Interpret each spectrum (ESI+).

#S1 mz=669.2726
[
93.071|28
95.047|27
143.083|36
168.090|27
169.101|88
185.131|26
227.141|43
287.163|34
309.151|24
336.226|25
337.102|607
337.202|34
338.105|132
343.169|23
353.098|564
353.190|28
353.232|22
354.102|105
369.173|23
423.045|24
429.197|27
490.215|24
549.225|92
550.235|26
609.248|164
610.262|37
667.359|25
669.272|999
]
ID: Tentative composition C30H46NaO15+. This scan alone may not settle the call. Estimated probability 0.81. tR 274 s.
Annotated peaks: 669.272 C30H46NaO15+ precursor; 609.248 C28H42NaO13+ (loss of C2H4O2); 429.197 C17H33O12+; 353.190 C26H25O+; 337.202 C19H29O5+; 169.101 C13H13+; 95.047 C4H8NaO+

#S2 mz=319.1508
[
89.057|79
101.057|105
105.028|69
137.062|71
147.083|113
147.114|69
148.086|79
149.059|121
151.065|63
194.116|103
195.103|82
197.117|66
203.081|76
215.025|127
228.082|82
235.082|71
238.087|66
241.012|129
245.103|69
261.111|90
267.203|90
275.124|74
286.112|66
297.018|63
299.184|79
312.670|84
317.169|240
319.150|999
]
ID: Tentative composition C16H24NaO5+. This scan alone may not settle the call. tR 264 s.

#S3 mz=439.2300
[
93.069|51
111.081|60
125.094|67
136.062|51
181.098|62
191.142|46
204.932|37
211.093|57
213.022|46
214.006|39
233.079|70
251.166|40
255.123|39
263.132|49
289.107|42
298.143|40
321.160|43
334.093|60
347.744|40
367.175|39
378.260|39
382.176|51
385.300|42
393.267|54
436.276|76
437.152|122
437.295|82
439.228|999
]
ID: Tentative composition C21H36NaO8+. tR 270 s.

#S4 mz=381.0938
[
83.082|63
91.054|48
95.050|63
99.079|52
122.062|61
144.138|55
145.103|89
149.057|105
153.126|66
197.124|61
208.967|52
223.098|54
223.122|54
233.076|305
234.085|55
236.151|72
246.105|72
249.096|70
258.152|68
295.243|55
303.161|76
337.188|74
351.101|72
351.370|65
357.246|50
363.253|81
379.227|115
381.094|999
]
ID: Tentative composition C19H18NaO7+. This scan alone may not settle the call. tR 262 s.

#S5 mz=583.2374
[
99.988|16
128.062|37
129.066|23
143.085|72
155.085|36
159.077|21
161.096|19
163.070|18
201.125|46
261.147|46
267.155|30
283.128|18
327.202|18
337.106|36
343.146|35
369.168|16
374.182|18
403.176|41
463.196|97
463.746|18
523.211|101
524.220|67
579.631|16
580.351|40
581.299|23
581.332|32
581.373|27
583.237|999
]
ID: Tentative composition C26H40NaO13+. This scan alone may not settle the call. tR 263 s.

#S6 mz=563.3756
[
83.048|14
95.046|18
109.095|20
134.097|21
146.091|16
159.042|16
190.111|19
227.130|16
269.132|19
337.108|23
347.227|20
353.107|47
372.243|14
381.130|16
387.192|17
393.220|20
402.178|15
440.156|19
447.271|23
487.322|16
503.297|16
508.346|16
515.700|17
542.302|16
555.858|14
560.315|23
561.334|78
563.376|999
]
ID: Tentative composition C27H56NaO10+. This ion alone may not settle the call. tR 274 s.

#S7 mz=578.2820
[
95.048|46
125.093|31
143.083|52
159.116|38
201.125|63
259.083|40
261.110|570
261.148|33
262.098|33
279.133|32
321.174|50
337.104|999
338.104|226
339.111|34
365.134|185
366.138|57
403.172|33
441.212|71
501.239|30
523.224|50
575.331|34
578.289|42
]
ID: Tentative composition C26H44NO13+. This ion alone may not settle the call. tR 265 s.

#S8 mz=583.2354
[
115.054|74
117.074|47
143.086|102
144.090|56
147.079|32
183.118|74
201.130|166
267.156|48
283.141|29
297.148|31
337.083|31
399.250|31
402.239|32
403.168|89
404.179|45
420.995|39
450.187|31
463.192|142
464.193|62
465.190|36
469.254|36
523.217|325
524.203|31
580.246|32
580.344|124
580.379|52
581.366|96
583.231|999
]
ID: Fragments with one fitting formula: 143.086 C11H11+, 115.054 C9H7+. tR 262 s.

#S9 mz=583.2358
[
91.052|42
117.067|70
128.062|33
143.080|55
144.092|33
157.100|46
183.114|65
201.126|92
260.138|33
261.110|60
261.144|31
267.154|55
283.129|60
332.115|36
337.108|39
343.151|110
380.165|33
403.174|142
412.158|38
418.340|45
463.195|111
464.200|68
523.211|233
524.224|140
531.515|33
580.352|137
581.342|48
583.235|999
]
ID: Tentative composition C26H40NaO13+. Estimated probability 0.89. tR 261 s.
Annotated peaks: 583.235 C26H40NaO13+ precursor; 523.211 C24H36NaO11+ (loss of C2H4O2); 464.200 C22H33NaO9+•; 403.174 C20H28NaO7+; 343.151 C18H24NaO5+; 283.129 C16H20NaO3+; 261.144 C14H22NaO3+; 261.110 C13H18NaO4+; 260.138 C14H21NaO3+•; 201.126 C14H17O+; 157.100 C12H13+; 128.062 C10H8+•

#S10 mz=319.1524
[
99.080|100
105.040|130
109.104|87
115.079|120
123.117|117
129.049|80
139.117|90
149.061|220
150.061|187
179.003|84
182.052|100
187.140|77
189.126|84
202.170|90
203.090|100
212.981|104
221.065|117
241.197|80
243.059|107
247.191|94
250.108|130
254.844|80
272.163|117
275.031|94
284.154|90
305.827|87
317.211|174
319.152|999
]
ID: Tentative composition C18H23O5+. This scan alone may not settle the call. Much of the strong signal is not assigned to this ion. tR 266 s.

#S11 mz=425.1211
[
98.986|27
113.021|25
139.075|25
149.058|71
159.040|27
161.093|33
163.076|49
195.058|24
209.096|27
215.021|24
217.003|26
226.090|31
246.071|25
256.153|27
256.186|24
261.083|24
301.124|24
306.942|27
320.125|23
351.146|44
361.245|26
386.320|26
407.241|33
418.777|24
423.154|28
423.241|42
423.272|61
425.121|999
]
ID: Tentative composition C21H22NaO8+. tR 264 s.

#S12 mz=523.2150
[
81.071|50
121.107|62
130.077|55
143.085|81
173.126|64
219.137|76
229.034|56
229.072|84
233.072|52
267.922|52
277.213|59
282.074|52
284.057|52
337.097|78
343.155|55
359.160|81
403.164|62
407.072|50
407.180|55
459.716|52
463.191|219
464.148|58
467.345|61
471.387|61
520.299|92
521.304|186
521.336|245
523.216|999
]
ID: Tentative composition C24H36NaO11+. tR 261 s.

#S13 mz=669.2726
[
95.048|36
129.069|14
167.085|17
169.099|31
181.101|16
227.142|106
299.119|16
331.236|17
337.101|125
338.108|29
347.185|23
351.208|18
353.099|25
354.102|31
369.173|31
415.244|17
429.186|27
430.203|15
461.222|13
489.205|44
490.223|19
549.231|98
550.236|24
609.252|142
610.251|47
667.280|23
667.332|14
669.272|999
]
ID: Tentative composition C30H46NaO15+. This scan alone may not settle the call. Estimated probability 0.80. tR 276 s.
Annotated peaks: 669.272 C30H46NaO15+ precursor; 609.252 C28H42NaO13+ (loss of C2H4O2); 461.222 C18H37O13+; 429.186 C22H30NaO7+; 415.244 C23H36NaO5+; 347.185 C20H27O5+; 338.108 C27H14+•; 181.101 C14H13+; 167.085 C13H11+; 129.069 C10H9+

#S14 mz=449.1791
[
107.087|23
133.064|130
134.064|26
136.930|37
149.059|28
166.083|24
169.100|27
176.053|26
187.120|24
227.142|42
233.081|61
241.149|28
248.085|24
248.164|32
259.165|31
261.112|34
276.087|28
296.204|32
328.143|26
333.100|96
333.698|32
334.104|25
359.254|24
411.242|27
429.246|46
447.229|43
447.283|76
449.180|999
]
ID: Tentative composition C21H30NaO9+. This scan alone may not settle the call. tR 263 s.

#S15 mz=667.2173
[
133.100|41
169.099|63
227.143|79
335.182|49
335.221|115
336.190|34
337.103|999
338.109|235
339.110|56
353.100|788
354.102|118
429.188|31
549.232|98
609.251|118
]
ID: Candidate ion formulas, none certain: C24H40N2NaO18+ 0.11. tR 274 s.

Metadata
Organism: Homo sapiens
MS platform: maXis
Material: feces
Project: Danone fermentation study
